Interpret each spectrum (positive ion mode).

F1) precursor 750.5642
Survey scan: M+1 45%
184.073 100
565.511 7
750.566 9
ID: Best ion formula, uncertain: C40H81NO9P+. A better scan would help confirm this. tR 7.5 min. CE 22.5.
Fragment ions: 750.566 = C40H81NO9P+ (precursor); 184.073 = C5H15NO4P+

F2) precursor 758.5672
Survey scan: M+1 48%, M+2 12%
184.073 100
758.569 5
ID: Ion C42H81NO8P+, likely [M+H]+ of C42H80NO8P; structure open. Class: Glycerophospholipids. tR 7.8 min. CE 22.5.
Fragment ions: 758.569 = C42H81NO8P+ (precursor); 184.073 = C5H15NO4P+

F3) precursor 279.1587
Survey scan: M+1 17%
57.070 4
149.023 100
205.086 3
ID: Ion C16H23O4+, likely [M+H]+ of C16H22O4; structure open. Class: Benzene and substituted derivatives. tR 7.7 min. CE 22.5.
Fragment ions: 149.023 = C8H5O3+
Ranked candidates for C16H22O4 [M+H]+: Dibutyl phthalate, CCCCOC(=O)c1ccccc1C(=O)OCCCC (0.44); Diisobutyl phthalate, CC(C)COC(=O)c1ccccc1C(=O)OCC(C)C (0.09); Butyl isobutyl phthalate, CCCCOC(=O)c1ccccc1C(=O)OCC(C)C (0.06); Octyl hydrogen phthalate, CCCCCCCCOC(=O)c1ccccc1C(=O)O (0.05); other (0.36)

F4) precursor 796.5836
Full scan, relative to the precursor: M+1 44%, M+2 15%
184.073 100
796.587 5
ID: Ion C45H83NO8P+, likely [M+H]+ of C45H82NO8P; structure open. Class: Glycerophospholipids. tR 7.9 min. CE 22.5.
Fragment ions: 796.587 = C45H83NO8P+ (precursor); 184.073 = C5H15NO4P+

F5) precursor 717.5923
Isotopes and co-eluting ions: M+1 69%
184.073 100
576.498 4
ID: Ion C40H82N2O6P+, likely [M+H]+ of C40H81N2O6P; structure open. Class: Sphingolipids. tR 7.9 min. CE 22.5.
Fragment ions: 184.073 = C5H15NO4P+

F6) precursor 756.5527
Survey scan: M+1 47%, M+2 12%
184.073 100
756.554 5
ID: Ion C42H79NO8P+, likely [M+H]+ of C42H78NO8P; structure open. Class: Glycerophospholipids. tR 7.7 min. CE 22.5.
Fragment ions: 756.554 = C42H79NO8P+ (precursor); 184.073 = C5H15NO4P+

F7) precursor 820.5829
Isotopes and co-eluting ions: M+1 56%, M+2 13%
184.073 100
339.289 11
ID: Best ion formula, uncertain: C47H83NO8P+. tR 7.5 min. CE 22.5.
Fragment ions: 339.289 = C21H39O3+; 184.073 = C5H15NO4P+

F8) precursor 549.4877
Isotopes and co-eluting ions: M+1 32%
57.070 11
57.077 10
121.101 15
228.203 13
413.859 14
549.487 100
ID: Best ion formula, uncertain: C35H65O4+. A better scan would help confirm this. tR 7.8 min. CE 22.5.

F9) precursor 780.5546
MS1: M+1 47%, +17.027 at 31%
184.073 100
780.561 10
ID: Ion C44H79NO8P+, likely [M+H]+ of C44H78NO8P; structure open. Class: Glycerophospholipids. tR 7.5 min. CE 22.5.
Fragment ions: 780.561 = C44H79NO8P+ (precursor); 184.073 = C5H15NO4P+

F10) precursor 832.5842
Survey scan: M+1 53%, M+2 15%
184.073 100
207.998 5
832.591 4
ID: Ion C48H83NO8P+, likely [M+H]+ of C48H82NO8P; structure open. Class: Glycerophospholipids. tR 7.5 min. CE 22.5.
Fragment ions: 832.591 = C48H83NO8P+ (precursor); 184.073 = C5H15NO4P+

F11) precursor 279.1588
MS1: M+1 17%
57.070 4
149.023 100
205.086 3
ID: Ion C16H23O4+, likely [M+H]+ of C16H22O4; structure open. Class: Benzene and substituted derivatives. tR 7.8 min. CE 22.5.
Fragment ions: 149.023 = C8H5O3+
Ranked candidates for C16H22O4 [M+H]+: Dibutyl phthalate, CCCCOC(=O)c1ccccc1C(=O)OCCCC (0.44); Diisobutyl phthalate, CC(C)COC(=O)c1ccccc1C(=O)OCC(C)C (0.09); Butyl isobutyl phthalate, CCCCOC(=O)c1ccccc1C(=O)OCC(C)C (0.06); Octyl hydrogen phthalate, CCCCCCCCOC(=O)c1ccccc1C(=O)O (0.05); other (0.36)

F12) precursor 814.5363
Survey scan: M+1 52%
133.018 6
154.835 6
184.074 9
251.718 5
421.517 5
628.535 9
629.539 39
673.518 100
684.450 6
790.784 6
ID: Best ion formula, uncertain: C47H77NO8P+. tR 7.5 min. CE 22.5.

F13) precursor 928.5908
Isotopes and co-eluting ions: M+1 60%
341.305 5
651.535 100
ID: Probably PI 40:6, C49H83O13P, as [M+NH4]+. tR 7.7 min. CE 22.5.
Fragment ions: 341.305 = C21H41O3+

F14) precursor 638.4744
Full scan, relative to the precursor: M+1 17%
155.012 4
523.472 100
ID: Best ion formula, uncertain: C33H69NO8P+. A better scan would help confirm this. tR 7.8 min. CE 22.5.

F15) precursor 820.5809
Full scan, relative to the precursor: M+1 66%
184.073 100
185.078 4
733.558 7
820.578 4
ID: Ion C47H83NO8P+, likely [M+H]+ of C47H82NO8P; structure open. A better scan would help confirm this. tR 7.7 min. CE 22.5.
Fragment ions: 820.578 = C47H83NO8P+ (precursor); 184.073 = C5H15NO4P+

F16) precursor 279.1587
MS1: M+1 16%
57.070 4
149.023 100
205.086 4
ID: Ion C16H23O4+, likely [M+H]+ of C16H22O4; structure open. Class: Benzene and substituted derivatives. tR 7.5 min. CE 22.5.
Fragment ions: 149.023 = C8H5O3+
Ranked candidates for C16H22O4 [M+H]+: Dibutyl phthalate, CCCCOC(=O)c1ccccc1C(=O)OCCCC (0.44); Diisobutyl phthalate, CC(C)COC(=O)c1ccccc1C(=O)OCC(C)C (0.08); Butyl isobutyl phthalate, CCCCOC(=O)c1ccccc1C(=O)OCC(C)C (0.06); Octyl hydrogen phthalate, CCCCCCCCOC(=O)c1ccccc1C(=O)O (0.05); other (0.37)

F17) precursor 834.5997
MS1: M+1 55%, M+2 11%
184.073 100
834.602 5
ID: Ion C48H85NO8P+, likely [M+H]+ of C48H84NO8P; structure open. Class: Glycerophospholipids. tR 7.9 min. CE 22.5.
Fragment ions: 834.602 = C48H85NO8P+ (precursor); 184.073 = C5H15NO4P+

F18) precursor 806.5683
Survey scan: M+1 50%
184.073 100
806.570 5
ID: Ion C46H81NO8P+, likely [M+H]+ of C46H80NO8P; structure open. Class: Glycerophospholipids. tR 7.5 min. CE 22.5.
Fragment ions: 806.570 = C46H81NO8P+ (precursor); 184.073 = C5H15NO4P+

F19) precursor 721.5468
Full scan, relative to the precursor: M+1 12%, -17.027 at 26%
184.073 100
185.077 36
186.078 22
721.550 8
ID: Tentatively the lipid PC 30:1 (C38H74NO8P, [M+NH4]+). Another ion of the same compound would help confirm this. tR 7.4 min. CE 22.5.
Fragment ions: 721.550 = C38H78N2O8P+ (precursor); 184.073 = C5H15NO4P+

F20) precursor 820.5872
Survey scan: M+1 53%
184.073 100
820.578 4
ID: Best ion formula, uncertain: C47H83NO8P+. tR 7.6 min. CE 22.5.
Fragment ions: 820.578 = C47H83NO8P+ (precursor); 184.073 = C5H15NO4P+

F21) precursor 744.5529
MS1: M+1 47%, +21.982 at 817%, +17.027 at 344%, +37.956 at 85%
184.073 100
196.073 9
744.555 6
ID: Best ion formula, uncertain: C41H79NO8P+. tR 7.8 min. CE 22.5.
Fragment ions: 744.555 = C41H79NO8P+ (precursor); 196.073 = C6H15NO4P+; 184.073 = C5H15NO4P+

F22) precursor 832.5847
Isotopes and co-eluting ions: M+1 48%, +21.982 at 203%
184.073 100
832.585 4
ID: Ion C48H83NO8P+, likely [M+H]+ of C48H82NO8P; structure open. Class: Glycerophospholipids. tR 7.8 min. CE 22.5.
Fragment ions: 832.585 = C48H83NO8P+ (precursor); 184.073 = C5H15NO4P+

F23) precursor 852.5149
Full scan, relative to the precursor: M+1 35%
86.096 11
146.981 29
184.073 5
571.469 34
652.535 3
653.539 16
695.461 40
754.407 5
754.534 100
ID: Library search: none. No formula scored well. Neutral losses: H3PO4 to 754.534. By mass alone: 86.096 C5H12N+. tR 7.9 min. CE 22.5.

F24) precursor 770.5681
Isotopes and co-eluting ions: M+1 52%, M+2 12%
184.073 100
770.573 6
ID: Best ion formula, uncertain: C43H81NO8P+. tR 7.9 min. CE 22.5.
Fragment ions: 770.573 = C43H81NO8P+ (precursor); 184.073 = C5H15NO4P+

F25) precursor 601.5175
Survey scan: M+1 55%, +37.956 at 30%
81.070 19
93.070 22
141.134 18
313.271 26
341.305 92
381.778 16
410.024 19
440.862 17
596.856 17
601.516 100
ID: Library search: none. No formula scored well. By mass alone: 93.070 C7H9+, 81.070 C6H9+. tR 7.7 min. CE 22.5.

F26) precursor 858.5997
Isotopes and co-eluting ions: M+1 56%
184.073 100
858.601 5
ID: Ion C50H85NO8P+, likely [M+H]+ of C50H84NO8P; structure open. Class: Glycerophospholipids. A better scan would help confirm this. tR 7.5 min. CE 22.5.
Fragment ions: 858.601 = C50H85NO8P+ (precursor); 184.073 = C5H15NO4P+

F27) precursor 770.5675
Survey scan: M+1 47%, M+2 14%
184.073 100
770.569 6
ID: Best ion formula, uncertain: C43H81NO8P+. tR 7.6 min. CE 22.5.
Fragment ions: 770.569 = C43H81NO8P+ (precursor); 184.073 = C5H15NO4P+

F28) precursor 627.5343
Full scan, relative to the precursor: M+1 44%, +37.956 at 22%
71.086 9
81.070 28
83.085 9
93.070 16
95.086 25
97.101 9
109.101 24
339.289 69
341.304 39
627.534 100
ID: Ion C41H71O4+, likely [M+H-H2O]+ of C41H72O5; structure open. tR 7.8 min. CE 22.5.
Fragment ions: 627.534 = C41H71O4+ (precursor); 341.304 = C21H41O3+; 339.289 = C21H39O3+; 109.101 = C8H13+; 97.101 = C7H13+; 95.086 = C7H11+; 93.070 = C7H9+; 83.085 = C6H11+; 81.070 = C6H9+; 71.086 = C5H11+

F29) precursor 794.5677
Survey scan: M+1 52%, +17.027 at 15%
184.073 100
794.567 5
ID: Ion C45H81NO8P+, likely [M+H]+ of C45H80NO8P; structure open. Class: Glycerophospholipids. tR 7.6 min. CE 22.5.
Fragment ions: 794.567 = C45H81NO8P+ (precursor); 184.073 = C5H15NO4P+

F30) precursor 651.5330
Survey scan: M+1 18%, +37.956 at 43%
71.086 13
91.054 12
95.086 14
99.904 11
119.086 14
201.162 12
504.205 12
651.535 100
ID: Best ion formula, uncertain: C43H71O4+. tR 7.7 min. CE 22.5.
Fragment ions: 651.535 = C43H71O4+ (precursor); 119.086 = C9H11+; 95.086 = C7H11+; 91.054 = C7H7+; 71.086 = C5H11+

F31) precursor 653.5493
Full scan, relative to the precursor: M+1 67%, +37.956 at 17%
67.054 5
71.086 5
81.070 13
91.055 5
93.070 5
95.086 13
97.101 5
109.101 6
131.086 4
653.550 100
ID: Ion C43H73O4+, likely [M+H-H2O]+ of C43H74O5; structure open. Class: Glycerolipids. A better scan would help confirm this. tR 7.9 min. CE 22.5.
Fragment ions: 653.550 = C43H73O4+ (precursor); 131.086 = C10H11+; 109.101 = C8H13+; 97.101 = C7H13+; 95.086 = C7H11+; 93.070 = C7H9+; 91.055 = C7H7+; 81.070 = C6H9+; 71.086 = C5H11+; 67.054 = C5H7+

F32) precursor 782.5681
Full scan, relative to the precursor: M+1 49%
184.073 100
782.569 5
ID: Probably PC 36:4, C44H80NO8P, as [M+H]+. tR 7.8 min. CE 22.5.
Fragment ions: 782.569 = C44H81NO8P+ (precursor); 184.073 = C5H15NO4P+

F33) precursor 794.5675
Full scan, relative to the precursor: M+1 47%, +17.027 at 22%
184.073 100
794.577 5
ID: Best ion formula, uncertain: C45H81NO8P+. tR 7.7 min. CE 22.5.
Fragment ions: 794.577 = C45H81NO8P+ (precursor); 184.073 = C5H15NO4P+

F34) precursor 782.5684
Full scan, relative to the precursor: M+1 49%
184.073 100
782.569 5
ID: Probably PC 36:4, C44H80NO8P, as [M+H]+. tR 7.5 min. CE 22.5.
Fragment ions: 782.569 = C44H81NO8P+ (precursor); 184.073 = C5H15NO4P+

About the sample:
Source: Homo sapiens
Acquired on: Thermo Q Exactive Orbitrap
Sample metadata: time: 24 h; method: Reversed phase; Acquity CSH C18 (100 x 2.1mm, 1.7um); strain: HepG2; material: HepG2 cells; treatment: desaturase inhibitor; variable: SDC_i
Title: Monophasic lipidomics extraction in cancer cell line
Repository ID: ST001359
